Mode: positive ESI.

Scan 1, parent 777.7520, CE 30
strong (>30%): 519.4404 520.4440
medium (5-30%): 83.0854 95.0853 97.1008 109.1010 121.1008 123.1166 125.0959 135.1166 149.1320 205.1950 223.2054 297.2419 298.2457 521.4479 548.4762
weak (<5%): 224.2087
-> By mass alone: 149.1320 C11H17+, 135.1166 C10H15+, 125.0959 C8H13O+, 123.1166 C9H15+, 121.1008 C9H13+, 109.1010 C8H13+, 97.1008 C7H13+, 95.0853 C7H11+, 83.0854 C6H11+. No confident formula. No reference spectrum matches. The spectrum may be mixed. tR 1204 s.

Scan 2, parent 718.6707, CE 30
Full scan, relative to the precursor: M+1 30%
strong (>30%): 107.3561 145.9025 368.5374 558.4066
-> Composition C46H88NO4+; not identified further. A better scan would help confirm this. Much of the strong signal is not assigned to this ion. tR 1204 s.

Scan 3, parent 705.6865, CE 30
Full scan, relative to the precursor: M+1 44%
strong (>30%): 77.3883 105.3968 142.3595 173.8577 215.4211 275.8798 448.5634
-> Best ion formula, uncertain: C45H89N2O3+. Another ion of the same compound would help confirm this. Much of the strong signal is not assigned to this ion. tR 1204 s.

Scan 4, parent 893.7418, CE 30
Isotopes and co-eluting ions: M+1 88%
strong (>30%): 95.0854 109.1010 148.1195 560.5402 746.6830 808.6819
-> Composition C57H98NO6+; not identified further. Likely class: Glycerolipids. What was isolated is the M+1 isotope of that ion. tR 1205 s.

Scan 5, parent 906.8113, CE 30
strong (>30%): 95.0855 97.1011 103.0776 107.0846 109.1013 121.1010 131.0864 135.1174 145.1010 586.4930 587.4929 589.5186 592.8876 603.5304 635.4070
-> Composition C56H108NO7+; not identified further. Likely class: Glycerolipids. A better scan would help confirm this. The spectrum may be mixed. tR 1205 s.
Peak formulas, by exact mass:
589.5186: C38H69O4+
145.1010: C11H13+
135.1174: C10H15+
121.1010: C9H13+
109.1013: C8H13+
107.0846: C8H11+
97.1011: C7H13+
95.0855: C7H11+

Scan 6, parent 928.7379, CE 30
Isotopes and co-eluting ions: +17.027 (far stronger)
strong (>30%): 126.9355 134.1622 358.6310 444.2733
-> Best ion formula, uncertain: C60H98NO6+. Much of the strong signal is not assigned to this ion. tR 1205 s.

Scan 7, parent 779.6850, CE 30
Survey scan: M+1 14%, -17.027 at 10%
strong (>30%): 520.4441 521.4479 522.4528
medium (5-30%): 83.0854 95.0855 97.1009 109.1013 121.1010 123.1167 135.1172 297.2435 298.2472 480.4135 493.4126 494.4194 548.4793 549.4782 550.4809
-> By mass alone: 123.1167 C9H15+, 121.1010 C9H13+, 109.1013 C8H13+, 97.1009 C7H13+, 95.0855 C7H11+, 83.0854 C6H11+. No confident formula. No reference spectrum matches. tR 1205 s.

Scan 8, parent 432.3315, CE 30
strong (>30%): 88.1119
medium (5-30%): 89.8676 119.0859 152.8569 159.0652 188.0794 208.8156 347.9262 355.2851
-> By mass alone: 159.0652 C7H11O4+, 88.1119 C5H14N+. Tentative formulas, best first: C23H46NO6+ 0.29. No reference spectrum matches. The spectrum may be mixed. tR 1205 s.

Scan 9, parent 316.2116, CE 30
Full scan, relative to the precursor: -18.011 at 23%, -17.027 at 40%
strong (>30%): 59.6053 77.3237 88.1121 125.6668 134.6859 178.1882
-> Best ion formula, uncertain: C16H30NO5+. A better scan would help confirm this. Much of the strong signal is not assigned to this ion. tR 1205 s.

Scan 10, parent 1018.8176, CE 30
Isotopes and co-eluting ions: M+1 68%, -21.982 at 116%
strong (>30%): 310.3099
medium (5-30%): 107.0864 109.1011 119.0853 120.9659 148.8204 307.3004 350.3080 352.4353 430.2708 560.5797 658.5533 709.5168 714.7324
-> Tentatively CCC=CCC=CCC=CCC=CCCCCCCC(=O)OC(COCCCCCCCCCCCCC=CCCCC)COP(=O)(O)OCCNC(=O)CCCCCCCCCCCCCCCCC or a related isomer (C61H112NO8P, [M+H]+). A better scan would help confirm this. tR 1205 s.
Peak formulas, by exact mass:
709.5168: C41H74O7P+
658.5533: C38H77NO5P+
430.2708: C22H41NO5P+
310.3099: C20H40NO+
119.0853: C9H11+
109.1011: C8H13+
Possible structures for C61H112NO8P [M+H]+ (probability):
10% CCC=CCC=CCC=CCC=CCCCCCCC(=O)OC(COCCCCCCCCCCCCC=CCCCC)COP(=O)(O)OCCNC(=O)CCCCCCCCCCCCCCCCC
4% CCC=CCC=CCC=CCC=CCC=CCCCCCCCCCCCCCCCCCCCCCC(=O)OCC(O)COP(=O)(O)OCCNC(=O)CCCCCCCCCCCCCCCCC
3% CCC=CCC=CCC=CCC=CCC=CCCCCCC(=O)OC(COCCCCCCCCCCCCCCCC)COP(=O)(O)OCCNC(=O)CCCCCCCCCCCCCCCCC
83% not listed

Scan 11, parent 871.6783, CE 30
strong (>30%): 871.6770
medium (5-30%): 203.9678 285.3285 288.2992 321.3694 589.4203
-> Composition C55H92NaO6+; not identified further. Another ion of the same compound would help confirm this. tR 1206 s.

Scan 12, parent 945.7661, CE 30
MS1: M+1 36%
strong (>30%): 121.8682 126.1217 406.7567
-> Best ion formula, uncertain: C60H101N2O6+. Another ion of the same compound would help confirm this. Much of the strong signal is not assigned to this ion. tR 1206 s.

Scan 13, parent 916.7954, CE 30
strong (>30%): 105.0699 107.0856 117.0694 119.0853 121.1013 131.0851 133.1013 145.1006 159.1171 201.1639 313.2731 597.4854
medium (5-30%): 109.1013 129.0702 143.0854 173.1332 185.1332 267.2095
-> Best ion formula, uncertain: C57H106NO7+. The spectrum may be mixed. tR 1207 s.
Peak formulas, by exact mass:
313.2731: C19H37O3+
267.2095: C20H27+
201.1639: C15H21+
159.1171: C12H15+
145.1006: C11H13+
143.0854: C11H11+
133.1013: C10H13+
131.0851: C10H11+
129.0702: C10H9+
121.1013: C9H13+
119.0853: C9H11+
117.0694: C9H9+
109.1013: C8H13+
107.0856: C8H11+
105.0699: C8H9+

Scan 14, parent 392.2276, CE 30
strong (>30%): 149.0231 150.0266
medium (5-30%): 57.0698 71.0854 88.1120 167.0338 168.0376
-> Best ion formula, uncertain: C18H34NO8+. The call may need more than this one scan. The spectrum may be mixed. tR 1207 s.
Peak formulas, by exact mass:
167.0338: C8H7O4+
149.0231: C8H5O3+
71.0854: C5H11+
57.0698: C4H9+

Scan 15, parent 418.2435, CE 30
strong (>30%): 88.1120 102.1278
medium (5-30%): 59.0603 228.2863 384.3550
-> By mass alone: 102.1278 C6H16N+, 88.1120 C5H14N+, 59.0603 C2H7N2+. No confident formula. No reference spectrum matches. The spectrum may be mixed. tR 1207 s.

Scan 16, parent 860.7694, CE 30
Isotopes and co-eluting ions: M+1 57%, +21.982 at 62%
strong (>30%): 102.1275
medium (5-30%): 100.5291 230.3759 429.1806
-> Composition C54H102NO6+; not identified further. A better scan would help confirm this. tR 1208 s.

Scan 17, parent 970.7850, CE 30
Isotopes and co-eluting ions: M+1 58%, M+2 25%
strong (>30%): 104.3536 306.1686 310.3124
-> Composition C63H104NO6+; not identified further. A better scan would help confirm this. tR 1208 s.

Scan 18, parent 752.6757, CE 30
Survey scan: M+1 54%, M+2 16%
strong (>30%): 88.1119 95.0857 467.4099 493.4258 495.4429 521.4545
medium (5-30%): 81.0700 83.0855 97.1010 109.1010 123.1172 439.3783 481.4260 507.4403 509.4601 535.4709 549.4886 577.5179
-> Composition C46H90NO6+; not identified further. Likely class: Glycerolipids. tR 1208 s.
Peak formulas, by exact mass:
577.5179: C37H69O4+ (C9H21NO2 lost)
535.4709: C34H63O4+
521.4545: C33H61O4+
507.4403: C32H59O4+
467.4099: C29H55O4+
439.3783: C27H51O4+
123.1172: C9H15+
109.1010: C8H13+
97.1010: C7H13+
95.0857: C7H11+
83.0855: C6H11+
81.0700: C6H9+

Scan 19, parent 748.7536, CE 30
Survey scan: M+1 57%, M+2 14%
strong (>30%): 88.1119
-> Best ion formula, uncertain: C49H98NO3+. A better scan would help confirm this. tR 1208 s.
Peak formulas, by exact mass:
88.1119: C5H14N+

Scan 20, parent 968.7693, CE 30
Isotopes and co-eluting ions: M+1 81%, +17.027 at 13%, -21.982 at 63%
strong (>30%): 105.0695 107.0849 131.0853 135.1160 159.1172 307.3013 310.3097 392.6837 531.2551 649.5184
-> Best ion formula, uncertain: C63H102NO6+. tR 1208 s.
Peak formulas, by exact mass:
649.5184: C43H69O4+
310.3097: C20H40NO+
159.1172: C12H15+
135.1160: C10H15+
131.0853: C10H11+
107.0849: C8H11+
105.0695: C8H9+

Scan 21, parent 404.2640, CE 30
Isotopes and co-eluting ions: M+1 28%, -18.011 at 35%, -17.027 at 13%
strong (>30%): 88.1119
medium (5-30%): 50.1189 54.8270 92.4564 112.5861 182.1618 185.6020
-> Best ion formula, uncertain: C20H38NO7+. A better scan would help confirm this. Much of the strong signal is not assigned to this ion. tR 1208 s.

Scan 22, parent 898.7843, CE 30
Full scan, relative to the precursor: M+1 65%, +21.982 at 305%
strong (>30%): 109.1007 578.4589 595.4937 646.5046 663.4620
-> Best ion formula, uncertain: C57H104NO6+. A better scan would help confirm this. tR 1208 s.
Peak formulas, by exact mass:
646.5046: C39H68NO6+
595.4937: C36H67O6+
109.1007: C8H13+

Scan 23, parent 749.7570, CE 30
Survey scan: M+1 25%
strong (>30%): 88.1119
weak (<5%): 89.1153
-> Best ion formula, uncertain: C49H98NO3+. What was isolated is the M+1 isotope of that ion. tR 1209 s.

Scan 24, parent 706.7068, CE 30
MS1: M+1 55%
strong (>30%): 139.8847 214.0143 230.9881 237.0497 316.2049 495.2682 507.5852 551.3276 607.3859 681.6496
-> Best ion formula, uncertain: C46H92NO3+. A better scan would help confirm this. Much of the strong signal is not assigned to this ion. tR 1209 s.

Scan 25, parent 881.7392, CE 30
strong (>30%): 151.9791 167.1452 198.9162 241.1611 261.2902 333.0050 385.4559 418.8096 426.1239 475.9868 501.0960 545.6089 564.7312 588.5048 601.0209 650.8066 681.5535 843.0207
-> Best ion formula, uncertain: C56H98NO6+. What was isolated is the M+1 isotope of that ion. tR 1209 s.

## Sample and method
Organism or sample type: Caenorhabditis elegans
Instrument: Thermo Orbitrap ID-X Tribrid
Study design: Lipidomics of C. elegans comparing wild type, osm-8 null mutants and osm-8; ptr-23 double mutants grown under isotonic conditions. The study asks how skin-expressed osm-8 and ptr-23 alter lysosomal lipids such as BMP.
Time: day 1 adult
Genotype: osm-8(dr170) mutant
Method: positive mode lipidomics, C18
Medium: NGM plates with OP50, 51 mM NaCl
Material: whole worms (day 1 adults)
Project: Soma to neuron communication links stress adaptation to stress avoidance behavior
